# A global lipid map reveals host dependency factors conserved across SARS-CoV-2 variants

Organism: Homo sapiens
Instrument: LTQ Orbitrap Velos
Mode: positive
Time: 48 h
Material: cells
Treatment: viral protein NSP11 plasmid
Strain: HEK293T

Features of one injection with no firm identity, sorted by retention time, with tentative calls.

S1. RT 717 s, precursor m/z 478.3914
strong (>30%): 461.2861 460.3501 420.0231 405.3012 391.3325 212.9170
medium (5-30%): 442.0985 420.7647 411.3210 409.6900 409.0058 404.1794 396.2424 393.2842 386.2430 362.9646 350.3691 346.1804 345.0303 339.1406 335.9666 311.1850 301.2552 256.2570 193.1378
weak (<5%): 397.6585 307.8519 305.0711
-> Best ion formula, uncertain: C29H52NO4+. Some main peaks are unassigned, so the spectrum may be mixed.

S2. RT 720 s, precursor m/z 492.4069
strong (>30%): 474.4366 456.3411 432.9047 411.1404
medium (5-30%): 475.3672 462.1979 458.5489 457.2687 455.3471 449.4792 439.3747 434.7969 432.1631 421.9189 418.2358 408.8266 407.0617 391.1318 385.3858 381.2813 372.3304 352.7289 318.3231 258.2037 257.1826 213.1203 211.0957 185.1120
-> Best ion formula, uncertain: C30H54NO4+. Some main peaks are unassigned, so the spectrum may be mixed.

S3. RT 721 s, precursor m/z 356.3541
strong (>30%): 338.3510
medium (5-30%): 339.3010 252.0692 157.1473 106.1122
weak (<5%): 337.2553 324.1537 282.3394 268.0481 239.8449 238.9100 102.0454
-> Best ion formula, uncertain: C22H46NO2+. Some main peaks are unassigned, so the spectrum may be mixed.

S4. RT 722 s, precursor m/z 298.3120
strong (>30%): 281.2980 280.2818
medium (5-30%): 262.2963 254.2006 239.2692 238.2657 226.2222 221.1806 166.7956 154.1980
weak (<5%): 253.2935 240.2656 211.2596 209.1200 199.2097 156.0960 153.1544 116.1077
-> The ion is C19H40NO+. Some main peaks are unassigned, so the spectrum may be mixed.

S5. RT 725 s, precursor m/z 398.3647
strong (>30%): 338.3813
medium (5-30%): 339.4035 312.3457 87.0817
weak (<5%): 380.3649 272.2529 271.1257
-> The ion is C24H48NO3+. A better scan would help confirm this.

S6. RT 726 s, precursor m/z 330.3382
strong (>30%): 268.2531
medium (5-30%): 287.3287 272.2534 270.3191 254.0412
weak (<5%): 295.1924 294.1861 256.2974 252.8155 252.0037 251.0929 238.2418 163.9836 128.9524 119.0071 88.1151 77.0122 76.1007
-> Best ion formula, uncertain: C20H44NO2+. Some main peaks are unassigned, so the spectrum may be mixed.

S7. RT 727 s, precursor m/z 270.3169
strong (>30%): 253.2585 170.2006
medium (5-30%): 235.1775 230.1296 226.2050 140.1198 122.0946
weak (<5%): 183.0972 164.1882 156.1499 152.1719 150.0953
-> Best ion formula, uncertain: C18H40N+. Some main peaks are unassigned, so the spectrum may be mixed.

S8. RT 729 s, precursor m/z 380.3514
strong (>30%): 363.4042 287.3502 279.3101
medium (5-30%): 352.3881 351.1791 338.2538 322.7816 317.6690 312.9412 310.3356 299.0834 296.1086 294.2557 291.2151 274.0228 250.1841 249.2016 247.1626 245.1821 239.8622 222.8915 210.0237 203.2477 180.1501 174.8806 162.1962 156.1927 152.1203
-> The ion is C22H47NNaO2+. This ion alone may not settle the call. Some main peaks are unassigned, so the spectrum may be mixed.

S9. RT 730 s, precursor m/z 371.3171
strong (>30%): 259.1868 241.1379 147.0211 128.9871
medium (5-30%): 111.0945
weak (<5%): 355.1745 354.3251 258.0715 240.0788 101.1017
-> The ion is C22H43O4+. A better scan would help confirm this. Some main peaks are unassigned, so the spectrum may be mixed.

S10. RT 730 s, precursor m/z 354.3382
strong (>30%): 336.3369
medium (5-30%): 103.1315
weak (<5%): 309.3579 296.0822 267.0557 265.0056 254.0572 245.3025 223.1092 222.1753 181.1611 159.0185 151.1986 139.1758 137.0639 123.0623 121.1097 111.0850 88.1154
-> Best ion formula, uncertain: C22H44NO2+. A better scan would help confirm this. Some main peaks are unassigned, so the spectrum may be mixed.

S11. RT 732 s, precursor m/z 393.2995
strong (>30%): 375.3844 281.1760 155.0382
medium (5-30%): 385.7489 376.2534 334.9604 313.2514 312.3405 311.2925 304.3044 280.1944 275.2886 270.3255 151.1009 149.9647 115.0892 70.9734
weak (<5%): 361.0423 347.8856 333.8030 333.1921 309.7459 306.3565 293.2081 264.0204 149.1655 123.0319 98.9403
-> The ion is C22H42NaO4+. This ion alone may not settle the call. Some main peaks are unassigned, so the spectrum may be mixed.

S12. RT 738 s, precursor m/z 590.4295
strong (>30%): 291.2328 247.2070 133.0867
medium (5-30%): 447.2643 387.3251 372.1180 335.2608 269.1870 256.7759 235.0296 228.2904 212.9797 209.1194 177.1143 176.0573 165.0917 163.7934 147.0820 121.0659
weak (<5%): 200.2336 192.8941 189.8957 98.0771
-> Low-mass fragments fit 133.0867 C6H13O3+, 121.0659 C8H9O+. Often a marker: 133.0867 (polyethylene glycol unit); isomers are possible.

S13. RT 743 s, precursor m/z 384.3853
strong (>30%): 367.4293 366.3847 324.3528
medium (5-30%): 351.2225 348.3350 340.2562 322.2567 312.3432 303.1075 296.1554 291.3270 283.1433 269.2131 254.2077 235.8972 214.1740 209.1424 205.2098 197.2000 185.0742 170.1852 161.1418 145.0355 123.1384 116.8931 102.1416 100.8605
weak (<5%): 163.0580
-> Best ion formula, uncertain: C24H50NO2+. Some main peaks are unassigned, so the spectrum may be mixed.

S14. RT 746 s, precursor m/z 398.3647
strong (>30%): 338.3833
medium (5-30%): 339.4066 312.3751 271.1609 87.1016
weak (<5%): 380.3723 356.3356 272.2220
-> Best ion formula, uncertain: C24H48NO3+. A better scan would help confirm this. Some main peaks are unassigned, so the spectrum may be mixed.

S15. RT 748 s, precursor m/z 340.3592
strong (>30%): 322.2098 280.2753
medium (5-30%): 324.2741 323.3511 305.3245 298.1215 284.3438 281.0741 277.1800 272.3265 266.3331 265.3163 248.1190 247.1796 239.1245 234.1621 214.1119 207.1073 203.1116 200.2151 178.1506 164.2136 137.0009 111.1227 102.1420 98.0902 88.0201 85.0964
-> Best ion formula, uncertain: C22H46NO+. A better scan would help confirm this. Some main peaks are unassigned, so the spectrum may be mixed.

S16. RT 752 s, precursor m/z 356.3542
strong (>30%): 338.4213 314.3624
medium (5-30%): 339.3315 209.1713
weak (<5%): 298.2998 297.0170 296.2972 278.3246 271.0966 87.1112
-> Best ion formula, uncertain: C22H46NO2+. A better scan would help confirm this. Some main peaks are unassigned, so the spectrum may be mixed.

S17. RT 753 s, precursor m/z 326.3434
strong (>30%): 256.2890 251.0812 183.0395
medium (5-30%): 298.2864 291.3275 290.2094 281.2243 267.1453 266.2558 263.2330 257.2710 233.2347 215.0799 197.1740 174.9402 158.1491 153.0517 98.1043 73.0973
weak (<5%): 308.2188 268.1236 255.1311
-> Best ion formula, uncertain: C21H44NO+. A better scan would help confirm this. Some main peaks are unassigned, so the spectrum may be mixed.

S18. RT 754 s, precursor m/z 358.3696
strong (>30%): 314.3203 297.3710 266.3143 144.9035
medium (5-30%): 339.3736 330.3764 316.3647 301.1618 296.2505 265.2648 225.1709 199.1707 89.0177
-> Tentatively Butyl stearate, CCCCCCCCCCCCCCCCCC(=O)OCCCC or a related isomer (C22H44O2, [M+NH4]+).

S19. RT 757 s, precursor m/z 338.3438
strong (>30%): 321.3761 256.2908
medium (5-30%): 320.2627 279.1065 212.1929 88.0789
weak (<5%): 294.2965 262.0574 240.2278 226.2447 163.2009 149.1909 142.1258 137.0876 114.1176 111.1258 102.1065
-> Best ion formula, uncertain: C22H44NO+. A better scan would help confirm this. Some main peaks are unassigned, so the spectrum may be mixed.
